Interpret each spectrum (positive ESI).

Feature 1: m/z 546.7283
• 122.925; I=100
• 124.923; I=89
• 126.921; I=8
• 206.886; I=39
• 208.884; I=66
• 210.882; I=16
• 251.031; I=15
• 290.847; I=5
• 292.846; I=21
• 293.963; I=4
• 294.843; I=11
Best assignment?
Reads as inorganic or metal-containing ion. RT = 1.0 min

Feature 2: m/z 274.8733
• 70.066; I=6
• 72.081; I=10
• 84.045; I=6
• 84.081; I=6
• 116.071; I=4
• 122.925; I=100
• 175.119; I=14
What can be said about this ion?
Fragments with one fitting formula: 72.081 C4H10N+, 70.066 C4H8N+. RT = 1.0 min

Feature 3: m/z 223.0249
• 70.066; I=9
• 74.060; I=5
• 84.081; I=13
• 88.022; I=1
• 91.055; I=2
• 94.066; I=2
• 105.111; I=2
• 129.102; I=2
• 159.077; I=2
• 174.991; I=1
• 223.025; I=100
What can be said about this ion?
Fragments with one fitting formula: 74.060 C3H8NO+. RT = 1.0 min

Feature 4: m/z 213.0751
• 84.081; I=8
• 86.097; I=6
• 88.076; I=5
• 93.045; I=4 C5H5N2+
• 110.071; I=58 C5H8N3+
• 122.072; I=4 C6H8N3+
• 152.071; I=14
• 156.077; I=13
• 168.114; I=14
• 175.120; I=4
• 195.065; I=13 C9H8N4Na+
• 195.942; I=13
• 196.049; I=100 C9H7N3NaO+
• 213.075; I=81 C9H10N4NaO+ precursor
Annotation?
Likely formula C9H10N4O ([M+Na]+, ion C9H10N4NaO+). This scan alone may not settle the call. RT = 1.0 min

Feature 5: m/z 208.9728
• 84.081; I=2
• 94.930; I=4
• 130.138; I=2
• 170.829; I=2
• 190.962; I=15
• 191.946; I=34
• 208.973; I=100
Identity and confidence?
Reads as inorganic or metal-containing ion. RT = 1.1 min

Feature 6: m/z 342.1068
• 179.984; I=7
• 240.075; I=4 C8H15KN3O3+
• 252.075; I=61 C9H15KN3O3+
• 270.085; I=4 C9H17KN3O4+
• 296.101; I=62 C11H19KN3O4+
• 324.096; I=100 C12H19KN3O5+
• 342.106; I=77 C12H21KN3O6+ precursor
What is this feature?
Tentatively Nicotianamine, NC(CCNC(CCN1CCC1C(=O)O)C(=O)O)C(=O)O (C12H21N3O6, [M+K]+). Likely class: Carboxylic acids and derivatives. This ion alone may not settle the call. RT = 1.1 min

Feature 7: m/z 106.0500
• 70.029; I=10 C3H4NO+
• 88.040; I=100 C3H6NO2+
• 106.050; I=23 C3H8NO3+ precursor
What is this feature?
Likely SERINE, NC(CO)C(=O)O (C3H7NO3, [M+H]+). Likely class: Carboxylic acids and derivatives. RT = 1.1 min.
Ranked candidates for C3H7NO3 [M+H]+: SERINE, NC(CO)C(=O)O (0.75); Isoserine, NCC(O)C(=O)O (0.03); something else (0.22)

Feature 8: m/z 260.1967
• 70.066; I=5 C4H8N+
• 84.081; I=100 C5H10N+
• 86.097; I=82 C5H12N+
• 87.055; I=6 C3H7N2O+
• 101.108; I=6 C5H13N2+
• 109.048; I=4
• 123.063; I=4
• 129.102; I=85 C6H13N2O+
• 130.087; I=81 C6H12NO2+
• 147.113; I=97 C6H15N2O2+
• 195.049; I=7
• 200.912; I=8
• 212.075; I=12
• 242.187; I=11 C12H24N3O2+
• 243.170; I=5 C12H23N2O3+
• 260.197; I=54 C12H26N3O3+ precursor
What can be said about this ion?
Likely formula C12H25N3O3 ([M+H]+, ion C12H26N3O3+). RT = 1.1 min.
Ranked candidates for C12H25N3O3 [M+H]+: isoleucyl-lysine, CCC(C)C(N)C(=O)NC(CCCCN)C(=O)O (0.20); leucyllysine, CC(C)CC(N)C(=O)NC(CCCCN)C(=O)O (0.12); something else (0.68)

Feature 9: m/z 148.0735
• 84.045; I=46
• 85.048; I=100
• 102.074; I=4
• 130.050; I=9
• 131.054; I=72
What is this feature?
Composition C7H11NNaO+; not identified further. This ion alone may not settle the call. Much of the strong signal is not assigned to this ion. RT = 1.1 min

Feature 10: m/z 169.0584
• 95.049; I=8
• 97.029; I=6 C5H5O2+
• 106.065; I=9
• 109.029; I=5
• 123.044; I=7
• 124.037; I=7 C4H7NNaO2+
• 125.024; I=5
• 134.060; I=8
• 151.048; I=100 C5H8N2NaO2+
• 152.032; I=36 C5H7NNaO3+
• 152.071; I=66
• 169.059; I=5 C5H10N2NaO3+ precursor
Identity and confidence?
Tentatively Glutamine, NC(=O)CCC(N)C(=O)O (C5H10N2O3, [M+Na]+). RT = 1.1 min.
Ranked candidates for C5H10N2O3 [M+Na]+: Glutamine, NC(=O)CCC(N)C(=O)O (0.67); something else (0.33)

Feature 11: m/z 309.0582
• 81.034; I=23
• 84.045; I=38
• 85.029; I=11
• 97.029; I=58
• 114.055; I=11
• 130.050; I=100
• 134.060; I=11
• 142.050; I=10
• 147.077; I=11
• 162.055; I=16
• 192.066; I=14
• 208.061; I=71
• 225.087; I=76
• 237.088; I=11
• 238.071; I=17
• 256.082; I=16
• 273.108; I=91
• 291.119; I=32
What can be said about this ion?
Fragments with one fitting formula: 147.077 C5H11N2O3+, 142.050 C6H8NO3+, 130.050 C5H8NO3+, 114.055 C5H8NO2+, 97.029 C5H5O2+, 85.029 C4H5O2+, 84.045 C4H6NO+, 81.034 C5H5O+. RT = 1.1 min

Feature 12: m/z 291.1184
• 81.034; I=26 C5H5O+
• 84.045; I=37 C4H6NO+
• 85.029; I=13 C4H5O2+
• 97.029; I=56 C5H5O2+
• 114.055; I=10 C5H8NO2+
• 130.050; I=100 C5H8NO3+
• 134.060; I=13 C8H8NO+
• 142.050; I=10 C6H8NO3+
• 157.061; I=10 C6H9N2O3+
• 162.055; I=18 C9H8NO2+
• 192.066; I=13 C10H10NO3+
• 208.061; I=83 C10H10NO4+
• 225.087; I=75 C10H13N2O4+
• 237.087; I=10 C11H13N2O4+
• 238.071; I=15 C11H12NO5+
• 256.082; I=14 C11H14NO6+
• 273.108; I=61 C11H17N2O6+
• 291.118; I=18 C11H19N2O7+ precursor
What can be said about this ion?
Likely formula C11H18N2O7 ([M+H]+, ion C11H19N2O7+). RT = 1.1 min.
Ranked candidates: Chrysopine, NC(=O)CCC1NCC2(OCC(O)C(O)C2O)OC1=O as [M+H]+ (0.25); NC(=O)CCC(NCC(=O)C(O)C(O)C(O)CO)C(=O)O as [M+H-H2O]+ (0.21); something else (0.54)

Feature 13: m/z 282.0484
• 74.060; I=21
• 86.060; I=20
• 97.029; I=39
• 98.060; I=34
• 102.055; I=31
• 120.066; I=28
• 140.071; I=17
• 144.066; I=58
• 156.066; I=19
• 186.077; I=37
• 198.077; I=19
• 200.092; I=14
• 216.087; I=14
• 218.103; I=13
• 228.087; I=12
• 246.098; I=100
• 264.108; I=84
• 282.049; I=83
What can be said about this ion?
Fragments with one fitting formula: 144.066 C6H10NO3+, 120.066 C4H10NO3+, 102.055 C4H8NO2+, 98.060 C5H8NO+, 97.029 C5H5O2+, 86.060 C4H8NO+, 74.060 C3H8NO+. RT = 1.1 min

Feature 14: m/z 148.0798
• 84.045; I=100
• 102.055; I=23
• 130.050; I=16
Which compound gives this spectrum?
Likely Glutamine, NC(=O)CCC(N)C(=O)O (C5H10N2O3, [M+H]+). Likely class: Carboxylic acids and derivatives. The selected precursor is its M+1 isotope peak. RT = 1.1 min

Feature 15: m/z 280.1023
• 81.034; I=12 C5H5O+
• 86.060; I=22 C4H8NO+
• 87.044; I=41 C4H7O2+
• 96.045; I=31 C5H6NO+
• 97.029; I=46 C5H5O2+
• 98.060; I=42 C5H8NO+
• 104.071; I=11 C4H10NO2+
• 128.071; I=14 C6H10NO2+
• 164.071; I=33 C9H10NO2+
• 182.082; I=46 C9H12NO3+
• 200.056; I=10 C8H10NO5+
• 208.061; I=14 C10H10NO4+
• 209.064; I=9
• 218.066; I=14 C8H12NO6+
• 226.072; I=29 C10H12NO5+
• 244.082; I=61 C10H14NO6+
• 262.092; I=50 C10H16NO7+
• 280.103; I=100 C10H18NO8+ precursor
What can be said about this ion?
Likely formula C10H17NO8 ([M+H]+, ion C10H18NO8+). RT = 1.1 min.
Ranked candidates for C10H17NO8 [M+H]+: O=C(O)CCCNC(=O)C1OC(O)C(O)C(O)C1O (in silico) (0.12); something else (0.88)

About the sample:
Species named by the depositors: Solanum lycopersicum
Instrument: Q Exactive
Method: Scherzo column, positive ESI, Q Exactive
Extract: methanol-water (1:1)
Study: Tomato Endophyte Positive Mode
Tags: Tomato, Endophyte
